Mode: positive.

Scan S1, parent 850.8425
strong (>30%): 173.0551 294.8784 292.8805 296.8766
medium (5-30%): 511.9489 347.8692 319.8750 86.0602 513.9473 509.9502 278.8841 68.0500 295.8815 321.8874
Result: Fragments with one fitting formula: 86.0602 C4H8NO+, 68.0500 C4H6N+. No formula scored well. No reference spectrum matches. It comes off at 464 s.

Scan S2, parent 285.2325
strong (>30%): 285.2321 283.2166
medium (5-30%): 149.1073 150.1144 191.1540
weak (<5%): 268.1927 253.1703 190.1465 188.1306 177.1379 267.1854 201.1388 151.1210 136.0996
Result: Likely formula C19H28N2 ([M+H]+, ion C19H29N2+). It comes off at 443 s.

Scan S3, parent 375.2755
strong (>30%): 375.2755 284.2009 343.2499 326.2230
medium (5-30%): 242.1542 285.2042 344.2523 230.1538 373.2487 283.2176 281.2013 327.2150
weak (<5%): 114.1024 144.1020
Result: Likely formula C21H34N4O2 ([M+H]+, ion C21H35N4O2+). Estimated probability 0.86. It comes off at 445 s.
Annotated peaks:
- m/z 375.2755 precursor
- m/z 343.2499 C20H31N4O+
- m/z 326.2230 C20H28N3O+
- m/z 284.2009 C19H26NO+
- m/z 283.2176 C19H27N2+
- m/z 281.2013 C19H25N2+
- m/z 242.1542 C16H20NO+
- m/z 230.1538 C15H20NO+
- m/z 114.1024 C5H12N3+

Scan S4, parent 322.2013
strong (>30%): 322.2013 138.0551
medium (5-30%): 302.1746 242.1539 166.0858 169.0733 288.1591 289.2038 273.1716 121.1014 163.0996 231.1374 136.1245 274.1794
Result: Best ion formula, uncertain: C18H28NO4+. Estimated probability 0.69. It comes off at 443 s.
Annotated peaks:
- m/z 322.2013 precursor
- m/z 288.1591 C17H22NO3+
- m/z 274.1794 C17H24NO2+
- m/z 273.1716 C17H23NO2+•
- m/z 242.1539 C16H20NO+
- m/z 231.1374 C15H19O2+
- m/z 169.0733 C8H11NO3+•
- m/z 166.0858 C9H12NO2+
- m/z 163.0996 C10H13NO+•
- m/z 138.0551 C7H8NO2+
- m/z 121.1014 C9H13+

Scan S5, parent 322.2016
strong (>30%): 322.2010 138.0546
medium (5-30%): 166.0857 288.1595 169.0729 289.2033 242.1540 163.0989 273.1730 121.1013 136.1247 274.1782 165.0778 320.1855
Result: Best ion formula, uncertain: C18H28NO4+. Estimated probability 0.69. It comes off at 441 s.
Annotated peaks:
- m/z 322.2010 precursor
- m/z 288.1595 C17H22NO3+
- m/z 273.1730 C17H23NO2+•
- m/z 242.1540 C16H20NO+
- m/z 169.0729 C8H11NO3+•
- m/z 166.0857 C9H12NO2+
- m/z 165.0778 C9H11NO2+•
- m/z 163.0989 C10H13NO+•
- m/z 138.0546 C7H8NO2+
- m/z 121.1013 C9H13+

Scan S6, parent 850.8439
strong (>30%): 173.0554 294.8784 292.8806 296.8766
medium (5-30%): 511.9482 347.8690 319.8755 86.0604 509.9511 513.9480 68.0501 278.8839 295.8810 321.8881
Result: Fragments with one fitting formula: 173.0554 C6H9N2O4+, 86.0604 C4H8NO+, 68.0501 C4H6N+. No formula scored well. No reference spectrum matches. It comes off at 461 s.

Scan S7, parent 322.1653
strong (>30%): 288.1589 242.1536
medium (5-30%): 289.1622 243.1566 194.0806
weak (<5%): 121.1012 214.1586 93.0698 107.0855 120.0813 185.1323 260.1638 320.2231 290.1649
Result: Best ion formula, uncertain: C17H24NO5+. It comes off at 466 s.

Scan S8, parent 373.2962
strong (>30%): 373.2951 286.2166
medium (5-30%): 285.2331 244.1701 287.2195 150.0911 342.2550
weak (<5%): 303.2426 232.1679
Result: Losses from the precursor: CH5N to 342.2550. Formula candidates: C22H37N4O+ (score 0.57, explains 88%). Top candidate: [M+H]+ of C22H36N4O. If C22H37N4O+: main product ions: 342.2550 C21H32N3O+, 303.2426 C19H31N2O+, 286.2166 C19H28NO+, 285.2331 C19H29N2+, 244.1701 C16H22NO+, 150.0911 C9H12NO+. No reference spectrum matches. It comes off at 464 s.

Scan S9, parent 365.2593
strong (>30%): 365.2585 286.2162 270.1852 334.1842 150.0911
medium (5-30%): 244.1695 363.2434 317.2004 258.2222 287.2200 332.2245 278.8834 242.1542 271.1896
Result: Best ion formula, uncertain: C24H33N2O+. Estimated probability 0.70. It comes off at 447 s.
Annotated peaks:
- m/z 365.2585 precursor
- m/z 332.2245 C23H28N2+•
- m/z 317.2004 C22H25N2+
- m/z 286.2162 C19H28NO+
- m/z 270.1852 C18H24NO+
- m/z 258.2222 C18H28N+
- m/z 244.1695 C16H22NO+
- m/z 242.1542 C16H20NO+
- m/z 150.0911 C9H12NO+

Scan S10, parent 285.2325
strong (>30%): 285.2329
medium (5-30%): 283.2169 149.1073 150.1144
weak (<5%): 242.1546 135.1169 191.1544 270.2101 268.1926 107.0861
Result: Likely formula C19H28N2 ([M+H]+, ion C19H29N2+). It comes off at 450 s.

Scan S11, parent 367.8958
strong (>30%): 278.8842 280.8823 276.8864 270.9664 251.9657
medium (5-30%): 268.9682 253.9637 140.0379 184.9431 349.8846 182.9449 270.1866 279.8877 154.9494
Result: Reads as inorganic or metal-containing ion. Estimated probability 0.80. It comes off at 453 s.

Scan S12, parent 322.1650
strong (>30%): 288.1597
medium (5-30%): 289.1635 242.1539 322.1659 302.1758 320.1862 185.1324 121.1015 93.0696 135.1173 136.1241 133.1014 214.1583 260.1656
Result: Best ion formula, uncertain: C17H24NO5+. It comes off at 451 s.

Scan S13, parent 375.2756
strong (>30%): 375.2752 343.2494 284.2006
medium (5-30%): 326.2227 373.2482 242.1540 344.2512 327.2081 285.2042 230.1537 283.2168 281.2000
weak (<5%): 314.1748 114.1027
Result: Likely formula C21H34N4O2 ([M+H]+, ion C21H35N4O2+). Estimated probability 0.84. It comes off at 444 s.
Annotated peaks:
- m/z 375.2752 precursor
- m/z 343.2494 C20H31N4O+
- m/z 326.2227 C20H28N3O+
- m/z 284.2006 C19H26NO+
- m/z 283.2168 C19H27N2+
- m/z 242.1540 C16H20NO+
- m/z 230.1537 C15H20NO+
- m/z 114.1027 C5H12N3+

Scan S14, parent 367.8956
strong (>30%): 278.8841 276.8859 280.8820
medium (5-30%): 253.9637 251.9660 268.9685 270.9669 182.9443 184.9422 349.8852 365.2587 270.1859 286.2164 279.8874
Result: Reads as inorganic or metal-containing ion. Estimated probability 0.80. It comes off at 452 s.

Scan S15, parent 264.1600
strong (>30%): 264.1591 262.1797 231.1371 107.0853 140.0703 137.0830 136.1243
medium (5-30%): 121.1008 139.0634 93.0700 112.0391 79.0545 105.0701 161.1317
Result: The ion is C15H22NO3+. Estimated probability 0.99. It comes off at 462 s.
Annotated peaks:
- m/z 264.1591 precursor
- m/z 140.0703 C7H10NO2+
- m/z 139.0634 C7H9NO2+•
- m/z 137.0830 C8H11NO+•
- m/z 121.1008 C9H13+
- m/z 112.0391 C5H6NO2+
- m/z 107.0853 C8H11+
- m/z 105.0701 C8H9+
- m/z 93.0700 C7H9+
- m/z 79.0545 C6H7+

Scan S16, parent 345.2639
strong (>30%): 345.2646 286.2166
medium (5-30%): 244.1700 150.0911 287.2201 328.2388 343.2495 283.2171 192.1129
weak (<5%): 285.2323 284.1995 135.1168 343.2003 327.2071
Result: Likely formula C20H32N4O ([M+H]+, ion C20H33N4O+). Estimated probability 0.80. It comes off at 447 s.
Annotated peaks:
- m/z 345.2646 precursor
- m/z 328.2388 C20H30N3O+
- m/z 286.2166 C19H28NO+
- m/z 285.2323 C19H29N2+
- m/z 283.2171 C19H27N2+
- m/z 244.1700 C16H22NO+
- m/z 192.1129 C10H14N3O+
- m/z 150.0911 C9H12NO+
- m/z 135.1168 C10H15+

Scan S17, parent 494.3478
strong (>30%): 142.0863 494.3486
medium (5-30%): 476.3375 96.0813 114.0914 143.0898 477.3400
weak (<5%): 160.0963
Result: Likely formula C28H47NO6 ([M+H]+, ion C28H48NO6+). Estimated probability 0.72. It comes off at 452 s.
Annotated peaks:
- m/z 494.3486 precursor
- m/z 476.3375 C28H46NO5+
- m/z 160.0963 C7H14NO3+
- m/z 142.0863 C7H12NO2+
- m/z 114.0914 C6H12NO+
- m/z 96.0813 C6H10N+

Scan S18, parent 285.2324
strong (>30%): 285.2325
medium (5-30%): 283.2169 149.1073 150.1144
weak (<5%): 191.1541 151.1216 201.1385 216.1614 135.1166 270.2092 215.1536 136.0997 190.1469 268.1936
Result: Likely formula C19H28N2 ([M+H]+, ion C19H29N2+). It comes off at 448 s.

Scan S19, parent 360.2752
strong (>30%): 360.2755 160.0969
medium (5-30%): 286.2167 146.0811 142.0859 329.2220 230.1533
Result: Best ion formula, uncertain: C19H38NO5+. Another ion of the same compound would help confirm this. Estimated probability 0.73. It comes off at 457 s.
Annotated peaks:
- m/z 360.2755 precursor
- m/z 160.0969 C7H14NO3+
- m/z 146.0811 C6H12NO3+
- m/z 142.0859 C7H12NO2+

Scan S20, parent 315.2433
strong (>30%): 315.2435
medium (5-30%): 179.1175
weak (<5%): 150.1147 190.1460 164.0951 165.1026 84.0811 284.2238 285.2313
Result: Formula candidates: C20H31N2O+ (score 0.86, explains 82%). Top candidate: [M+H]+ of C20H30N2O. If C20H31N2O+: fragment formulas: 179.1175 C10H15N2O+, 165.1026 C9H13N2O+, 84.0811 C5H10N+. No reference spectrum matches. It comes off at 456 s.

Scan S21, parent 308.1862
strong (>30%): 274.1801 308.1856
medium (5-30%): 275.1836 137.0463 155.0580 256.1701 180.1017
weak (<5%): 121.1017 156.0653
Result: Best ion formula, uncertain: C17H26NO4+. It comes off at 469 s.

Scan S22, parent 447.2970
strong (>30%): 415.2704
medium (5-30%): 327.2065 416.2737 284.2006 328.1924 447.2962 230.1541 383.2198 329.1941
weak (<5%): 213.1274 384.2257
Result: Likely formula C24H38N4O4 ([M+H]+, ion C24H39N4O4+). Class: Prenol lipids. Estimated probability 0.89. It comes off at 440 s.
Annotated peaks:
- m/z 447.2962 precursor
- m/z 415.2704 C23H35N4O3+
- m/z 328.1924 C20H26NO3+
- m/z 327.2065 C20H27N2O2+
- m/z 284.2006 C19H26NO+
- m/z 230.1541 C15H20NO+
- m/z 213.1274 C15H17O+

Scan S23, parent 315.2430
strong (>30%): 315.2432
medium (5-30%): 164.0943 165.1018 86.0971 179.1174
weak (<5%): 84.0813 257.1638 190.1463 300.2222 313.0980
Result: Best ion formula, uncertain: C20H31N2O+. Estimated probability 0.53. It comes off at 440 s.
Annotated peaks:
- m/z 315.2432 precursor
- m/z 190.1463 C12H18N2+•
- m/z 179.1174 C10H15N2O+
- m/z 165.1018 C9H13N2O+
- m/z 164.0943 C9H12N2O+•
- m/z 86.0971 C5H12N+
- m/z 84.0813 C5H10N+

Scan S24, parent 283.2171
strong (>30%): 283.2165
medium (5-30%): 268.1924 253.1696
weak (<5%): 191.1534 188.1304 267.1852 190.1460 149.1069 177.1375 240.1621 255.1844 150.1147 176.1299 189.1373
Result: Fragments with one fitting formula: 149.1069 C9H13N2+. No formula scored well. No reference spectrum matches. It comes off at 438 s.

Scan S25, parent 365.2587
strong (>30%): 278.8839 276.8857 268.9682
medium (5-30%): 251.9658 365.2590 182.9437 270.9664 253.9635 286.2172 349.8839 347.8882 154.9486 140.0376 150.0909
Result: Best ion formula, uncertain: C24H33N2O+. A better scan would help confirm this. Much of the strong signal is not assigned to this ion. It comes off at 453 s.

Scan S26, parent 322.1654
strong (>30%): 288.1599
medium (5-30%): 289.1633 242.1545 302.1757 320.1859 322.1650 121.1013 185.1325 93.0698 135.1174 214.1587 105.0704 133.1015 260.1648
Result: Best ion formula, uncertain: C17H24NO5+. It comes off at 452 s.

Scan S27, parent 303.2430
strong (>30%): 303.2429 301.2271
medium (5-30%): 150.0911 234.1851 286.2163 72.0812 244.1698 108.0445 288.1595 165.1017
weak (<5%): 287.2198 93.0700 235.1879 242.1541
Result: Best ion formula, uncertain: C19H31N2O+. It comes off at 443 s.

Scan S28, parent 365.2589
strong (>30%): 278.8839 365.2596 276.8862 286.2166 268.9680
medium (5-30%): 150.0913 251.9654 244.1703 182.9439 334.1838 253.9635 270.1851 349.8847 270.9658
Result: Best ion formula, uncertain: C24H33N2O+. A better scan would help confirm this. Much of the strong signal is not assigned to this ion. It comes off at 451 s.

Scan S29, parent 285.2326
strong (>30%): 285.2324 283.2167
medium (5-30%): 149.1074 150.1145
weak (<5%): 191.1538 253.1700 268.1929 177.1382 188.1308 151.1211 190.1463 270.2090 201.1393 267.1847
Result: Likely formula C19H28N2 ([M+H]+, ion C19H29N2+). It comes off at 447 s.

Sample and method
Species: Verongula (sponge)
Preparation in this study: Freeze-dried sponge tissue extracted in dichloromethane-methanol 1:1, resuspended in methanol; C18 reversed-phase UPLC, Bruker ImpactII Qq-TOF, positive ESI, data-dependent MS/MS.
Run details: method: C18 reversed phase, positive ESI, Bruker ImpactII Qq-TOF; material: frozen sponge tissue; extract: dichloromethane-methanol (1:1)
Title: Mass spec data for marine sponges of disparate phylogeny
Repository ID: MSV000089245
